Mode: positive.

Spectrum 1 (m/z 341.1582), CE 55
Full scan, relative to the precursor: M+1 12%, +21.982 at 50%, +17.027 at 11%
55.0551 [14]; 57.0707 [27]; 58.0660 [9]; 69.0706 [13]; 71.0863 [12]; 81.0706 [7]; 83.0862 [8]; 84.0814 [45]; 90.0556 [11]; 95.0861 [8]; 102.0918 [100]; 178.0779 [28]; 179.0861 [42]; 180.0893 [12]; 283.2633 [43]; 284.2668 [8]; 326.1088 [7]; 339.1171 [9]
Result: Composition C20H22NO4+; not identified further. What was isolated is the M+1 isotope of that ion. Estimated probability 0.97. RT = 9.1 min

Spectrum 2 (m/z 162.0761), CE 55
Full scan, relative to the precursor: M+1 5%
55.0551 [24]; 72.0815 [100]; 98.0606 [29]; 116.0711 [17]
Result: [M+H]+ of C6H11NO4, probably 2-(carboxyamino)-3-methylbutanoic acid, CC(C)C(NC(=O)O)C(=O)O. Estimated probability 0.71. RT = 9.2 min.
Fragment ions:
- 55.0551: C4H7+
- 72.0815: C4H10N+ valine immonium
- 98.0606: C5H8NO+ loss of CH2O2 + H2O
- 116.0711: C5H10NO2+ loss of CH2O2
Ranked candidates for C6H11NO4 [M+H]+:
- 2-(carboxyamino)-3-methylbutanoic acid, CC(C)C(NC(=O)O)C(=O)O (71%)
- other (29%)

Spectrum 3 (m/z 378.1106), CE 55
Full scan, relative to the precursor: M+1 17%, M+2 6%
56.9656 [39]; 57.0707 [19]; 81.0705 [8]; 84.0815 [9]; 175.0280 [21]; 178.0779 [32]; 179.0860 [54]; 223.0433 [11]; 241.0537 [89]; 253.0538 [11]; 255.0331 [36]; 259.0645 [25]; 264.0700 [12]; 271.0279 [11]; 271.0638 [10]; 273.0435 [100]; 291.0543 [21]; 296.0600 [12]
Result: Composition C20H21KNO4+; not identified further. Another ion of the same compound would help confirm this. RT = 9.2 min

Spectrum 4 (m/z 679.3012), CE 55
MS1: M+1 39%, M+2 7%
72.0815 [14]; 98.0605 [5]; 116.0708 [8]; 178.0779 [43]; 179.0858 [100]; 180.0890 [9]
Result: Likely formula C20H21NO4 ([2M+H]+, ion C40H43N2O8+). Another ion of the same compound would help confirm this. Estimated probability 0.90. RT = 9.2 min.
Fragment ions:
- 72.0815: C4H10N+
- 98.0605: C5H8NO+
- 116.0708: C5H10NO2+
- 178.0779: C14H10+•
- 179.0858: C14H11+

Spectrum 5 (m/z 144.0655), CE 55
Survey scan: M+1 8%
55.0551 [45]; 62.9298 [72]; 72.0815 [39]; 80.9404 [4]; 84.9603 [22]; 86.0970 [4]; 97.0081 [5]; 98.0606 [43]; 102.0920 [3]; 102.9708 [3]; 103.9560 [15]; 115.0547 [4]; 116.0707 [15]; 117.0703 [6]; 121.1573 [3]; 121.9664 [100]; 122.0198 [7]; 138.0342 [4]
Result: Composition C6H10NO3+; not identified further. Another ion of the same compound would help confirm this. Some main peaks are unassigned, so the spectrum may be mixed. RT = 9.2 min

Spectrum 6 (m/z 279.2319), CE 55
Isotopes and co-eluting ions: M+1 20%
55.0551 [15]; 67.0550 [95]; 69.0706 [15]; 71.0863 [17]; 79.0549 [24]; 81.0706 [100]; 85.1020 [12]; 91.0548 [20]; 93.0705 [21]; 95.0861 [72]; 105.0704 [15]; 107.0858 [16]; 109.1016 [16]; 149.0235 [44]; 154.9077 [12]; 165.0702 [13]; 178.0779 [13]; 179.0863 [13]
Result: A weak lead: FA 18:2;O, C18H32O3, [M+H-H2O]+. Estimated probability 0.53. RT = 9.2 min.
Fragment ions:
- 55.0551: C4H7+
- 67.0550: C5H7+
- 69.0706: C5H9+
- 71.0863: C5H11+
- 79.0549: C6H7+
- 81.0706: C6H9+
- 85.1020: C6H13+
- 91.0548: C7H7+
- 93.0705: C7H9+
- 95.0861: C7H11+
- 105.0704: C8H9+
- 107.0858: C8H11+
- 109.1016: C8H13+

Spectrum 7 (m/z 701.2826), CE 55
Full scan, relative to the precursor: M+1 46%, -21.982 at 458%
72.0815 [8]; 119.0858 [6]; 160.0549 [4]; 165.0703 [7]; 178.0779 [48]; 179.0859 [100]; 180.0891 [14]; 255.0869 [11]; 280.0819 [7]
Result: Fragments with one fitting formula: 119.0858 C9H11+, 72.0815 C4H10N+. No formula scored well. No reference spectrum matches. RT = 9.2 min

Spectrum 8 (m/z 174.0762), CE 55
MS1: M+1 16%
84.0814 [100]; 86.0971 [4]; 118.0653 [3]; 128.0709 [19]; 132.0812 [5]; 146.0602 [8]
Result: Likely formula C7H11NO4 ([M+H]+, ion C7H12NO4+). Likely class: Carboxylic acids and derivatives. Estimated probability 0.88. RT = 9.2 min.
Fragment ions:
- 84.0814: C5H10N+ loss of C2H2O4
- 128.0709: C6H10NO2+ loss of CH2O2
Ranked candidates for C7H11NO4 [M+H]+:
- 1-(carboxyamino)cyclopentane-1-carboxylic acid, O=C(O)NC1(C(=O)O)CCCC1 (10%)
- other (90%)

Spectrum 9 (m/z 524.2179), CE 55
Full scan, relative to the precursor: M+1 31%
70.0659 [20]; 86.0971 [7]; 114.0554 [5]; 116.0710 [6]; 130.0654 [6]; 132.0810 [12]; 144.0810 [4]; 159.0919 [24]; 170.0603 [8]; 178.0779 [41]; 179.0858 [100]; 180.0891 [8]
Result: [M+H]+ of C31H29N3O5; a weak lead is O=C(NC(Cc1c[nH]c2ccccc12)C(=O)N1CCCC1C(=O)O)OCC1c2ccccc2-c2ccccc21 or something close to it. Likely class: Fluorenes. Estimated probability 0.67. RT = 9.2 min.
Fragment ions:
- 70.0659: C4H8N+
- 86.0971: C5H12N+
- 114.0554: C5H8NO2+
- 116.0710: C5H10NO2+
- 130.0654: C9H8N+
- 132.0810: C9H10N+
- 159.0919: C10H11N2+
- 170.0603: C11H8NO+
- 178.0779: C14H10+•
- 179.0858: C14H11+
Ranked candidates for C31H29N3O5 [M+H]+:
- O=C(NC(Cc1c[nH]c2ccccc12)C(=O)N1CCCC1C(=O)O)OCC1c2ccccc2-c2ccccc21 (67%)
- other (33%)

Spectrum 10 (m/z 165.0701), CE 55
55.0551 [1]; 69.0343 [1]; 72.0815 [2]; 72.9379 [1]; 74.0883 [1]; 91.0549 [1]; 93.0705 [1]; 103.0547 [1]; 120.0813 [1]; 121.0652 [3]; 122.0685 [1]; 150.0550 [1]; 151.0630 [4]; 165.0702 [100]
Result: Fragments with one fitting formula: 91.0549 C7H7+, 72.0815 C4H10N+. Possible markers: 91.0549 (benzyl or tropylium). No formula scored well. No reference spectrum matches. RT = 9.2 min

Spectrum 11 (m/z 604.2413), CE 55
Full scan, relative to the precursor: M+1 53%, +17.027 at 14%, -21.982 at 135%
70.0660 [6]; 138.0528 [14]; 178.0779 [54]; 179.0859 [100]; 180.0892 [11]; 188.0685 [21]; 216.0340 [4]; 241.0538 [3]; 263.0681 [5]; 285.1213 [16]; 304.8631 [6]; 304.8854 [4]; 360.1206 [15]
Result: Ion formula probably C34H35N3NaO6+. Another ion of the same compound would help confirm this. Estimated probability 0.70. RT = 9.3 min.
Fragment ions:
- 70.0660: C4H8N+
- 138.0528: C5H9NNaO2+
- 178.0779: C14H10+•
- 179.0859: C14H11+
- 188.0685: C9H11NNaO2+
- 285.1213: C13H19NO6+•
- 360.1206: C17H18N3O6+

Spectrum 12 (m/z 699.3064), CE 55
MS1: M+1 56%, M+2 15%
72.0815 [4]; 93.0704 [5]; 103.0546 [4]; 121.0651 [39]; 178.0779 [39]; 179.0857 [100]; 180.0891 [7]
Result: Fragments with one fitting formula: 121.0651 C8H9O+, 93.0704 C7H9+. No formula scored well. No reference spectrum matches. RT = 9.3 min

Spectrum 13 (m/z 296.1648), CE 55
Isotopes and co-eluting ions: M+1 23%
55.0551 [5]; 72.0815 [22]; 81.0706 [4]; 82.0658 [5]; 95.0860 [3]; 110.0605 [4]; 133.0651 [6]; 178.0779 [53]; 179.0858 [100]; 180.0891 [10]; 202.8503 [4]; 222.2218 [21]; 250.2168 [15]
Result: Likely formula C19H21NO2 ([M+H]+, ion C19H22NO2+). Likely class: Fluorenes. Estimated probability 0.81. RT = 9.3 min.
Fragment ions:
- 55.0551: C4H7+
- 72.0815: C4H10N+
- 82.0658: C5H8N+
- 133.0651: C9H9O+
- 178.0779: C14H10+•
- 179.0858: C14H11+
Ranked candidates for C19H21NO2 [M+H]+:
- NCCCCC(=O)OCC1c2ccccc2-c2ccccc21 (in silico) (15%)
- other (85%)

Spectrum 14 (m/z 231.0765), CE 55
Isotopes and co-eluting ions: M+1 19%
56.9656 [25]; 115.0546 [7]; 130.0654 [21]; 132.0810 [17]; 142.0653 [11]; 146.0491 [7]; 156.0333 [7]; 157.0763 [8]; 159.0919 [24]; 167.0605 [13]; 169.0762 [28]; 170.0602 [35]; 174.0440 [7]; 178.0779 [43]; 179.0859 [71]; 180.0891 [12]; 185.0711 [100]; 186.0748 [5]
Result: Likely formula C12H10N2O3 ([M+H]+, ion C12H11N2O3+). Estimated probability 0.80. RT = 9.4 min.
Fragment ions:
- 115.0546: C9H7+
- 130.0654: C9H8N+
- 132.0810: C9H10N+ loss of C3HNO3
- 142.0653: C10H8N+ loss of C2H3NO3
- 157.0763: C10H9N2+ loss of C2H2O3
- 159.0919: C10H11N2+ loss of C2O3
- 167.0605: C11H7N2+ loss of CH2O2 + H2O
- 169.0762: C11H9N2+ loss of CH2O3
- 170.0602: C11H8NO+ loss of CH3NO2
- 185.0711: C11H9N2O+ loss of CH2O2

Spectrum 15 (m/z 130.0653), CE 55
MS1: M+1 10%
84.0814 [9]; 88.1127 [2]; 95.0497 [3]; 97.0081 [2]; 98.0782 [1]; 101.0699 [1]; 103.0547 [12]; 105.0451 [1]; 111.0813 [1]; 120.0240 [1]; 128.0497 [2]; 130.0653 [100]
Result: Composition C9H8N+; not identified further. May be an in-source fragment. RT = 9.4 min

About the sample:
Organism or sample type: Bacteroides fragilis
Instrument: Thermo Q-Exactive HF
Preparation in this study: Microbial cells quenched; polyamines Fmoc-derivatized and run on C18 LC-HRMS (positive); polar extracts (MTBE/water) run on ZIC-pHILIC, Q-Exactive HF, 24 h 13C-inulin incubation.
Strain: ATCC 25285
Material: microbial cells
Time: 24 h
Treatment: 13C-labelled inulin tracer
Method: Fmoc-derivatization-LC-HRMS
Title: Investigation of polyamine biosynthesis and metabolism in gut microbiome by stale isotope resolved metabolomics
